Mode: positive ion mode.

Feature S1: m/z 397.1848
strong (>30%): 121.064 123.043 163.077 165.056 179.070 181.086 183.066 193.083 197.084 207.100 209.081 223.097 [C12H15O4+] 237.109 267.122 397.187
medium (5-30%): 125.020 [C4H6NaO3+] 137.061 153.052 [C6H10NaO3+] 177.087 179.106 [C11H15O2+] 191.069 [C11H11O3+] 195.100 207.061 [C9H12NaO4+] 251.089 [C11H16NaO5+] 265.105 [C12H18NaO5+] 279.189 293.170 [C15H26NaO4+] 395.214
Interpretation: Ion C18H30NaO8+, likely [M+Na]+ of C18H30O8; structure open. This scan alone may not settle the call. Estimated probability 0.84. RT 8.0 min.

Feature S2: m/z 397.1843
strong (>30%): 123.042 179.068 193.084 209.080 223.095 [C12H15O4+] 267.122 397.180 [C20H29O8+ (precursor)]
medium (5-30%): 121.062 137.054 177.087 179.108 181.084 183.062 195.102 205.086 [C12H13O3+] 207.102 [C12H15O3+] 208.102 237.112 239.090 [C12H15O5+] 251.091 [C13H15O5+] 251.127 [C14H19O4+] 255.119 265.107 [C14H17O5+] 281.134 285.131 [C14H21O6+] 307.184 395.173 395.206
Interpretation: Ion formula probably C20H29O8+. This scan alone may not settle the call. Estimated probability 0.69. RT 8.0 min.

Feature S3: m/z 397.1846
strong (>30%): 121.064 123.042 181.084 209.079 223.095 [C12H15O4+] 237.111 267.123 397.182 [C20H29O8+ (precursor)]
medium (5-30%): 137.059 165.051 179.071 183.064 191.067 193.086 195.101 205.085 [C12H13O3+] 207.102 [C12H15O3+] 211.094 221.115 225.073 235.093 251.124 266.106 307.150 307.183 323.147 [C17H23O6+ (C3H6O2 lost)] 395.168 395.204
Interpretation: Ion formula probably C20H29O8+. This scan alone may not settle the call. Estimated probability 0.69. RT 8.1 min.

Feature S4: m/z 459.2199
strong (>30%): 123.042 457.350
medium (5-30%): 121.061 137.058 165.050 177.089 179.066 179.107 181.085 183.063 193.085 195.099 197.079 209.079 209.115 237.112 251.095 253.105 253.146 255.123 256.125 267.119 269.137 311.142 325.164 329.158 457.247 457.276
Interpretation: Probably not a sample metabolite as such: magnesium adduct ion, MgC16H38N3O8Cl+. Estimated probability 0.85. RT 8.0 min.

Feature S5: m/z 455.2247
strong (>30%): 121.064 123.041 137.057 181.083 193.086 195.100 209.080 211.091 223.094 237.109 251.126 267.120 455.226 [C21H36NaO9+ (precursor)]
medium (5-30%): 124.047 138.066 163.076 [C10H11O2+] 165.054 235.130 255.121 265.110 281.141 283.113 [C12H20NaO6+] 295.152 309.173 323.144 [C15H24NaO6+] 325.164 453.214 453.249
Interpretation: Ion C21H36NaO9+, likely [M+Na]+ of C21H36O9; structure open. This scan alone may not settle the call. Estimated probability 0.76. RT 8.0 min.

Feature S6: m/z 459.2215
strong (>30%): 123.042 181.086 183.062 197.079 255.122 457.351
medium (5-30%): 121.064 122.100 125.021 [C4H6NaO3+] 137.058 164.079 177.091 179.068 193.084 195.103 209.083 221.121 223.092 [C10H16NaO4+] 237.113 239.127 251.124 [C12H20NaO4+] 253.105 [C11H18NaO5+] 253.145 267.119 269.135 325.167 329.158 403.282
Interpretation: Ion formula probably C20H36NaO10+. This ion alone may not settle the call. Estimated probability 0.58. RT 8.0 min.

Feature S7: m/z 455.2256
strong (>30%): 121.063 123.043 137.059 165.053 177.090 179.070 179.104 [C9H16NaO2+] 181.085 209.079 223.097 [C12H15O4+] 237.112 239.089 255.125 267.120 281.137 293.139 323.146 [C15H24NaO6+] 325.162 453.213 455.230
medium (5-30%): 125.020 [C4H6NaO3+] 191.068 [C9H12NaO3+] 193.084 195.097 197.078 249.113 [C14H17O4+] 251.089 [C11H16NaO5+] 309.171 [C17H25O5+]
Interpretation: Ion C21H36NaO9+, likely [M+Na]+ of C21H36O9; structure open. This scan alone may not settle the call. Estimated probability 0.77. RT 8.0 min.

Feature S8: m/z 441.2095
strong (>30%): 123.042 137.058 181.084 183.062 193.083 197.079 223.096 [C12H15O4+] 235.131 237.109 237.147 251.124 [C12H20NaO4+] 255.123
medium (5-30%): 121.065 165.054 177.087 179.068 195.101 207.101 [C12H15O3+] 209.078 221.117 [C13H17O3+] 225.073 [C9H14NaO5+] 239.092 [C12H15O5+] 253.107 [C13H17O5+] 253.138 267.122 295.151 313.158 439.234
Interpretation: Ion C20H34NaO9+, likely [M+Na]+ of C20H34O9; structure open. This scan alone may not settle the call. Estimated probability 0.80. RT 8.0 min.

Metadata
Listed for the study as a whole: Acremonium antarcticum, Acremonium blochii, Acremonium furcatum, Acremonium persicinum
Instrument: impact HD
Preparation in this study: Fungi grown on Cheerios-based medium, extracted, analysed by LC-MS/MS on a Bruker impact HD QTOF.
Method: LC-MS/MS, Bruker impact HD
Medium: Cheerios-based medium
Data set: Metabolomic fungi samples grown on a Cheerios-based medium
Tags: Metabolomic, fungi, Microbes, Cheerios
